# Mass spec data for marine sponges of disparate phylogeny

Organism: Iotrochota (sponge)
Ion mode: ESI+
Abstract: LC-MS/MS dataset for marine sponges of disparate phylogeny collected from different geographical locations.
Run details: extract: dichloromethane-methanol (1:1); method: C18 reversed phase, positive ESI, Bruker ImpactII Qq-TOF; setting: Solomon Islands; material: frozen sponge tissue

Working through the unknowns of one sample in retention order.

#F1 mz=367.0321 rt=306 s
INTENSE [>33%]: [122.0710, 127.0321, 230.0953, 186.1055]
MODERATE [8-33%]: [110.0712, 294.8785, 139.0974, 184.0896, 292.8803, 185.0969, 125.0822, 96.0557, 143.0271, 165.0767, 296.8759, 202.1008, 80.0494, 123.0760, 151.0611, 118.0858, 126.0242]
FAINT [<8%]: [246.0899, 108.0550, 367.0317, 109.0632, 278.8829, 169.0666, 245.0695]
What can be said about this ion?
Small ions: 139.0974 C6H11N4+, 122.0710 C6H8N3+, 118.0858 C5H12NO2+, 108.0550 C5H6N3+, 80.0494 C5H6N+. Formula: undetermined. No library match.

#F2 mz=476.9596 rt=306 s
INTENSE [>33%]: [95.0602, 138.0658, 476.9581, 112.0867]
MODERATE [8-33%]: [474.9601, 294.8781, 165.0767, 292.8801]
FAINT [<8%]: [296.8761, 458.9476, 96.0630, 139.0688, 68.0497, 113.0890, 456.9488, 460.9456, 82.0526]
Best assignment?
Small ions: 138.0658 C6H8N3O+, 95.0602 C5H7N2+. Formula: undetermined. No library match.

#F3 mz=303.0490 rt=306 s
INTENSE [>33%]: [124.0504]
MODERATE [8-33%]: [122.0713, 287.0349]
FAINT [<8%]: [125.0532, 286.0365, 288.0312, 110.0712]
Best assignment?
Formula candidates: C9H12N4O6P+, score 0.32. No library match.

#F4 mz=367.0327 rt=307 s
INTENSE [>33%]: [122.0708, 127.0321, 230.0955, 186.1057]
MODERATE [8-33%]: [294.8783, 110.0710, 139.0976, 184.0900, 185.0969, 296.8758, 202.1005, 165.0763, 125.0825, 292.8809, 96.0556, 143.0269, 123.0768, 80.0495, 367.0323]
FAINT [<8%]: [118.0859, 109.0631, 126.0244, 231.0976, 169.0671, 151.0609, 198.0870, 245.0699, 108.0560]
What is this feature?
Small ions: 122.0708 C6H8N3+, 118.0859 C5H12NO2+, 110.0710 C5H8N3+, 80.0495 C5H6N+. Formula: undetermined. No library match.

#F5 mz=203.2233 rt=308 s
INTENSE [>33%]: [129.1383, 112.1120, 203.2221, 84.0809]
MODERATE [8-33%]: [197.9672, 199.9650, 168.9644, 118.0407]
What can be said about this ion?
[M+H]+ of C10H26N4, probably Spermine, NCCCNCCCCNCCCN. Much of the strong signal is not assigned to this ion.

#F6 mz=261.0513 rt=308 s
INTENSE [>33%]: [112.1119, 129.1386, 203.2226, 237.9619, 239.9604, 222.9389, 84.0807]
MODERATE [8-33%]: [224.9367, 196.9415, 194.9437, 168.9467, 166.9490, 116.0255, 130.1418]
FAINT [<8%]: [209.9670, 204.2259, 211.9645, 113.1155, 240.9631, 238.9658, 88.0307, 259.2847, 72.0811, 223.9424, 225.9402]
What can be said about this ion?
Formula: undetermined. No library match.

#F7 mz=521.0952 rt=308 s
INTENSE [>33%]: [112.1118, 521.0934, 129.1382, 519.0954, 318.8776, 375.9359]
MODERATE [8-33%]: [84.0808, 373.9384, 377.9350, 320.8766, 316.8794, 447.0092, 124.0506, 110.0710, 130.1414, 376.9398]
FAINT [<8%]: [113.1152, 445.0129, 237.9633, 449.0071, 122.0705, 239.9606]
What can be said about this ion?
Small ions: 129.1382 C7H17N2+, 122.0705 C6H8N3+, 112.1118 C7H14N+, 84.0808 C5H10N+. Formula: undetermined. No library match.

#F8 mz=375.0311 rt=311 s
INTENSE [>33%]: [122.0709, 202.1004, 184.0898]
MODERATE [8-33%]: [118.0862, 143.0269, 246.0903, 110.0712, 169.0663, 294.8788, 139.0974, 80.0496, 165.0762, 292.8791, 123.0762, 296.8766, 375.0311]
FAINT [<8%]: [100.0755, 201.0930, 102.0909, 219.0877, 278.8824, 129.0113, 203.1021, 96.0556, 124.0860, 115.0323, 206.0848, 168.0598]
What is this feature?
Small ions: 139.0974 C6H11N4+, 124.0860 C6H10N3+, 122.0709 C6H8N3+, 118.0862 C5H12NO2+, 80.0496 C5H6N+. Formula: undetermined. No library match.

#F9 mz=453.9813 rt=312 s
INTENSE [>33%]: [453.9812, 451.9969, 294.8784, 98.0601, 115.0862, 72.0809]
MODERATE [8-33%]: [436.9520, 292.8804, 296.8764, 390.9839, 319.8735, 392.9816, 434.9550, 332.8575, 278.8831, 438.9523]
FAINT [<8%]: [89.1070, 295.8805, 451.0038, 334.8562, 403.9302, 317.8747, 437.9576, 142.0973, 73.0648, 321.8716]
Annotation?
Likely inorganic or metal-containing ion. (p = 0.80)

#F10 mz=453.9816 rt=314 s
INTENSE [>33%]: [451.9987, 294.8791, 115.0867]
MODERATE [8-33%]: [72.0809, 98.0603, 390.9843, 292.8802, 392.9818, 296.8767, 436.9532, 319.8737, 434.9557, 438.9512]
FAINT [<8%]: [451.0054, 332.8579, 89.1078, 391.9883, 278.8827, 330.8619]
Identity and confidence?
Likely inorganic or metal-containing ion. A better scan would help confirm this. (p = 0.78)

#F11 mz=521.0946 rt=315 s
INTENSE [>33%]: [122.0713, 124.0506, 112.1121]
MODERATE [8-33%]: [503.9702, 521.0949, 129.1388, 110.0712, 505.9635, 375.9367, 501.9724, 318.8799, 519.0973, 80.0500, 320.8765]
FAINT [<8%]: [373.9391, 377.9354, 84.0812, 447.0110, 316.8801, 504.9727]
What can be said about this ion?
Small ions: 129.1388 C7H17N2+, 112.1121 C7H14N+, 84.0812 C5H10N+, 80.0500 C5H6N+. Formula: undetermined. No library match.

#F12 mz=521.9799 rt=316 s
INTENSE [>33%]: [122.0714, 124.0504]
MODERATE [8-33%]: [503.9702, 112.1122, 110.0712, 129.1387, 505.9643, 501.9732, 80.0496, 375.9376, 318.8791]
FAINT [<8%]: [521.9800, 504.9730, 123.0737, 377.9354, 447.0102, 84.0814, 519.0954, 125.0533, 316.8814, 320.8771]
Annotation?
Precursor loses H2O to 503.9702, HF to 501.9732. Small ions: 129.1387 C7H17N2+, 112.1122 C7H14N+, 80.0496 C5H6N+. Formula candidates: C16H17BrN3O10S+, score 0.08. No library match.

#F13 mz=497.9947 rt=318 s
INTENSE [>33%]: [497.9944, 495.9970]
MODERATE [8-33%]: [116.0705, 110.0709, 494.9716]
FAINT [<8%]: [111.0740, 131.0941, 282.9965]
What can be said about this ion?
Small ions: 116.0705 C5H10NO2+, 110.0709 C5H8N3+. Formula: undetermined. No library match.

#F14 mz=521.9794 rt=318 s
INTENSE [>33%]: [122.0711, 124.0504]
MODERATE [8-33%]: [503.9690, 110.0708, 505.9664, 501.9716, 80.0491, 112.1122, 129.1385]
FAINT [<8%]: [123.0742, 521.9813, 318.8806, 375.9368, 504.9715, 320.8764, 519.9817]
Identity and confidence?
Precursor loses H2O to 503.9690, HF to 501.9716. Small ions: 129.1385 C7H17N2+, 112.1122 C7H14N+, 110.0708 C5H8N3+, 80.0491 C5H6N+. Formula: undetermined. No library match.

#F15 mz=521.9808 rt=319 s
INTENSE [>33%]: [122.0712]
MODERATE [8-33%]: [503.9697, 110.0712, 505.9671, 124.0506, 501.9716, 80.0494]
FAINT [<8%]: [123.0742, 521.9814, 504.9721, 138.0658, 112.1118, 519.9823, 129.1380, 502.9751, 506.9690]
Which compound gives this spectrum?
Precursor loses H2O to 503.9697, HF to 501.9716. Small ions: 80.0494 C5H6N+. Formula: undetermined. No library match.

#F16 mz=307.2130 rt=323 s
INTENSE [>33%]: [110.0712 [C5H8N3+], 307.2128 [precursor]]
MODERATE [8-33%]: [305.2951]
FAINT [<8%]: [111.0743]
Which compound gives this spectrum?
Tentative composition C16H27N4O2+. (p = 0.63)

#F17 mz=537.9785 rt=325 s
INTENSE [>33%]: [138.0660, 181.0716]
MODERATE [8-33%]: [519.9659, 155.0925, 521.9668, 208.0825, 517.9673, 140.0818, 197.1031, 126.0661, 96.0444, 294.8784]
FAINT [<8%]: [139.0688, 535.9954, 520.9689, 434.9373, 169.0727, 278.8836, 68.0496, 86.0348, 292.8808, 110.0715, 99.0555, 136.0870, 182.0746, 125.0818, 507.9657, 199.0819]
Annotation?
Precursor loses H2O to 519.9659. Small ions: 96.0444 C5H6NO+. Formula: undetermined. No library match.

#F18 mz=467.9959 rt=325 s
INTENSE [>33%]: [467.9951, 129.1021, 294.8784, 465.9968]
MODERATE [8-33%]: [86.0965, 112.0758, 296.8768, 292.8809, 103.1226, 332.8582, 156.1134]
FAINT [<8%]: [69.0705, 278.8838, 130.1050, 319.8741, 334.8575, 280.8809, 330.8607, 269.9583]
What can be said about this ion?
Small ions: 129.1021 C6H13N2O+, 112.0758 C6H10NO+, 103.1226 C5H15N2+, 86.0965 C5H12N+, 69.0705 C5H9+. Formula: undetermined. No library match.

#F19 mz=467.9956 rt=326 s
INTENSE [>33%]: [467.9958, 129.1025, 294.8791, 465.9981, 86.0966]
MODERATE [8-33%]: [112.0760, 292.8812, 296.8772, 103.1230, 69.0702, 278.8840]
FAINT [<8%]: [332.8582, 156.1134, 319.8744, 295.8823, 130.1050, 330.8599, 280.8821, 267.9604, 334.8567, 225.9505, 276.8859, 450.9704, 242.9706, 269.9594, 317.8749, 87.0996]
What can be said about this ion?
Small ions: 129.1025 C6H13N2O+, 112.0760 C6H10NO+, 103.1230 C5H15N2+, 86.0966 C5H12N+, 69.0702 C5H9+. Formula: undetermined. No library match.
